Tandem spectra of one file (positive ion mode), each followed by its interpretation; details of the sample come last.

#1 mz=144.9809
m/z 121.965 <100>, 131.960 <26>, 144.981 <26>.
Likely inorganic or metal-containing ion. Eluted at 9.9 min.

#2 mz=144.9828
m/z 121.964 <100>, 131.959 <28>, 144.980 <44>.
Likely inorganic or metal-containing ion. Eluted at 10.0 min.

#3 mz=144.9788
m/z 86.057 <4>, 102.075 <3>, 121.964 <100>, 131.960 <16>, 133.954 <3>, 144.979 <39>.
Likely inorganic or metal-containing ion. This scan alone may not settle the call. Eluted at 9.9 min.

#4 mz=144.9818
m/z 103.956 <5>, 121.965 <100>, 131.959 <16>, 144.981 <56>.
Likely inorganic or metal-containing ion. Eluted at 10.0 min.

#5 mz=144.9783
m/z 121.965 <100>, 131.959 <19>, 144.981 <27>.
Likely inorganic or metal-containing ion. This scan alone may not settle the call. Eluted at 10.2 min.

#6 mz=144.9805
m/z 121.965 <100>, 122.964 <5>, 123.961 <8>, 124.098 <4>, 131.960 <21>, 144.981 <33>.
Likely inorganic or metal-containing ion. Eluted at 9.9 min.

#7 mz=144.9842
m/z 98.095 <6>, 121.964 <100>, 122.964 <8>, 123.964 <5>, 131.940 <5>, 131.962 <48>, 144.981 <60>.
Likely inorganic or metal-containing ion. This scan alone may not settle the call. Eluted at 10.1 min.

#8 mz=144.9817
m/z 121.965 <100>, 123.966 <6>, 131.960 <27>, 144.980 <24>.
Likely inorganic or metal-containing ion. Eluted at 10.1 min.

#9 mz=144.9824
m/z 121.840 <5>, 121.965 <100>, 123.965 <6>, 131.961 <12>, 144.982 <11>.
Likely inorganic or metal-containing ion. Eluted at 9.9 min.

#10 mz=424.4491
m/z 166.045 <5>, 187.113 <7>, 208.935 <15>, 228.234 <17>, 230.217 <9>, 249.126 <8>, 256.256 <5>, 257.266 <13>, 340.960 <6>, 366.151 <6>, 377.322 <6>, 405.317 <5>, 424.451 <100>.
Ion formula probably C28H58NO+. This scan alone may not settle the call. Eluted at 9.9 min.

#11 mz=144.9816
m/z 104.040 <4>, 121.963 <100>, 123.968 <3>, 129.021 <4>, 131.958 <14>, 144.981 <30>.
Ion formula probably C2H7ClO3P+. This scan alone may not settle the call. Some main peaks are unassigned, so the spectrum may be mixed. Eluted at 9.9 min.

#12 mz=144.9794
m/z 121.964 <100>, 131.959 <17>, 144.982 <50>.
Likely inorganic or metal-containing ion. This scan alone may not settle the call. Eluted at 10.0 min.

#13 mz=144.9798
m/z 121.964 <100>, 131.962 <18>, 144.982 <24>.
Likely inorganic or metal-containing ion. This scan alone may not settle the call. Eluted at 10.1 min.

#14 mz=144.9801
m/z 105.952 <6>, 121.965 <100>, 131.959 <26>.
Likely inorganic or metal-containing ion. Eluted at 9.9 min.

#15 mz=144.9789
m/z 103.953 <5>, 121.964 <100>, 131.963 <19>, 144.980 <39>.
Likely inorganic or metal-containing ion. Eluted at 9.9 min.

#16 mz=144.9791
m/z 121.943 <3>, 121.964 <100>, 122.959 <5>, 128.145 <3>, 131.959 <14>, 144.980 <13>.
Likely inorganic or metal-containing ion. Eluted at 10.1 min.

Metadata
Organism: Homo sapiens
Acquired on: maXis impact HD
This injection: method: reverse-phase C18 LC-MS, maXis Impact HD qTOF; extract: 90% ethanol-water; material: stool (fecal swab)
Project: American Gut Phase 1 - Metabolomics
